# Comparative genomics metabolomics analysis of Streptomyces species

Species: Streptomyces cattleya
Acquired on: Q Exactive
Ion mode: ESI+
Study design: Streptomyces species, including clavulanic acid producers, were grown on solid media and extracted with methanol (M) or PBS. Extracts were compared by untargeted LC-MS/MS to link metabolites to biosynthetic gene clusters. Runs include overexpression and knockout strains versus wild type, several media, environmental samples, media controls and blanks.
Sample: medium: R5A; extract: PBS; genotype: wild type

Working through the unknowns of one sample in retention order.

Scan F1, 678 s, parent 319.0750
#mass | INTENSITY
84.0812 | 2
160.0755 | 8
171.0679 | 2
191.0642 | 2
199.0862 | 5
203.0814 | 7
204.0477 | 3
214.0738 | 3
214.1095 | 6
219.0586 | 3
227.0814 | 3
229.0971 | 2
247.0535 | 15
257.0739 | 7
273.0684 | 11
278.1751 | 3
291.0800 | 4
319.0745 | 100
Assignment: Ion formula probably C15H15N2O4S+. (p = 0.62).
Peaks: 319.0745 precursor | 291.0800 C14H15N2O3S+ (loss of CO) | 257.0739 C14H13N2OS+ (loss of CH2O3) | 247.0535 C12H11N2O2S+ (loss of C3H4O2) | 229.0971 C13H13N2O2+ (loss of C2H2O2S) | 227.0814 C13H11N2O2+ (loss of C2H4O2S) | 219.0586 C11H11N2OS+ (loss of C4H4O3) | 214.1095 C13H14N2O+• | 214.0738 C12H10N2O2+• | 204.0477 C11H10NOS+ (loss of C4H5NO3) | 203.0814 C11H11N2O2+ (loss of C4H4O2S) | 199.0862 C12H11N2O+ (loss of C3H4O3S) | 191.0642 C10H11N2S+ (loss of C5H4O4) | 171.0679 C11H9NO+• | 160.0755 C10H10NO+ (loss of C5H5NO3S) | 84.0812 C5H10N+

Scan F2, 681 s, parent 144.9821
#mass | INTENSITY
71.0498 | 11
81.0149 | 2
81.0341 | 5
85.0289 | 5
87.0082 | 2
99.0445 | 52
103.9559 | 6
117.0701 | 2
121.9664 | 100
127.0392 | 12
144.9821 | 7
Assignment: Likely inorganic or metal-containing ion. (p = 0.80)

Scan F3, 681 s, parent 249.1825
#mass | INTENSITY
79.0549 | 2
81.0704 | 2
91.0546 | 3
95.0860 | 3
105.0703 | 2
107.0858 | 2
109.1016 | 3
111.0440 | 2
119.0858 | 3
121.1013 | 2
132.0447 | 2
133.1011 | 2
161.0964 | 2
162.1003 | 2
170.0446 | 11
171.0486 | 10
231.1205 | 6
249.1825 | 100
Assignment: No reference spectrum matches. No confident formula. Fragments with one fitting formula: 109.1016 C8H13+, 95.0860 C7H11+, 81.0704 C6H9+.

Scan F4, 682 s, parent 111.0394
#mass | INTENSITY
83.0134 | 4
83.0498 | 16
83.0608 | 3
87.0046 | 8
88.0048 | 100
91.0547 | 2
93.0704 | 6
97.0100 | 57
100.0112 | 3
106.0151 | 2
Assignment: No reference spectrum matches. No confident formula.

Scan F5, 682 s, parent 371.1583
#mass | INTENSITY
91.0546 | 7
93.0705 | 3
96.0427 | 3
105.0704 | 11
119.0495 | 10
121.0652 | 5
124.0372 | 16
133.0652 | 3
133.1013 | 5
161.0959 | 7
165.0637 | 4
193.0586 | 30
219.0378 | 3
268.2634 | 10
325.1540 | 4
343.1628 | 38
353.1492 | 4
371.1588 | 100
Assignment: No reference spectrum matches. Candidate ion formulas, none certain: C18H24N2NaO5+ (score 0.13, explains 91%). Neutral losses: CH2O2 to 325.1540. Fragments with one fitting formula: 133.1013 C10H13+, 121.0652 C8H9O+, 105.0704 C8H9+, 93.0705 C7H9+, 91.0546 C7H7+.

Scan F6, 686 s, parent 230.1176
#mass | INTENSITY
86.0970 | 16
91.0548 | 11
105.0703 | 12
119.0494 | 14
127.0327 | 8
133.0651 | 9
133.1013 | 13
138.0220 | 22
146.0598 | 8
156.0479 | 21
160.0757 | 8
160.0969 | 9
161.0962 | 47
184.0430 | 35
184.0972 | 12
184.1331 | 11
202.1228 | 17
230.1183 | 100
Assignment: Ion formula probably C14H16NO2+. This spectrum alone may not be enough to confirm it. (p = 0.73).
Peaks: 230.1183 precursor | 202.1228 C13H16NO+ (loss of CO) | 161.0962 C11H13O+ (loss of C3H3NO) | 160.0757 C10H10NO+ (loss of C4H6O) | 146.0598 C9H8NO+ (loss of C5H8O) | 133.1013 C10H13+ (loss of C4H3NO2) | 133.0651 C9H9O+ (loss of C5H7NO) | 119.0494 C8H7O+ (loss of C6H9NO) | 105.0703 C8H9+ (loss of C6H7NO2) | 91.0548 C7H7+ (loss of C7H9NO2)

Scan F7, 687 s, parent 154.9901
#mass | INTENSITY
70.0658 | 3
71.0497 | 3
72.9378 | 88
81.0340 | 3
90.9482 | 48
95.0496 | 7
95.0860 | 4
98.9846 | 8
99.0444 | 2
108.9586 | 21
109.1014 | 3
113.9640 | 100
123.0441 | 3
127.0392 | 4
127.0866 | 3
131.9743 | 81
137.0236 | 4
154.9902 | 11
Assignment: Likely inorganic or metal-containing ion. (p = 0.80)

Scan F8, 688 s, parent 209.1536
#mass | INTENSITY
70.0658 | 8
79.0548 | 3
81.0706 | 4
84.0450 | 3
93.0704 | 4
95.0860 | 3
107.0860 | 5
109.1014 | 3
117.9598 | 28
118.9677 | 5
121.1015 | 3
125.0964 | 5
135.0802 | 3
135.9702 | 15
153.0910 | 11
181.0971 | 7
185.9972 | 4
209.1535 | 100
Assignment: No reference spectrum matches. No confident formula. Neutral losses: C4H8 to 153.0910. Fragments with one fitting formula: 125.0964 C8H13O+, 121.1015 C9H13+, 109.1014 C8H13+, 107.0860 C8H11+, 95.0860 C7H11+, 93.0704 C7H9+, 81.0706 C6H9+, 79.0548 C6H7+.
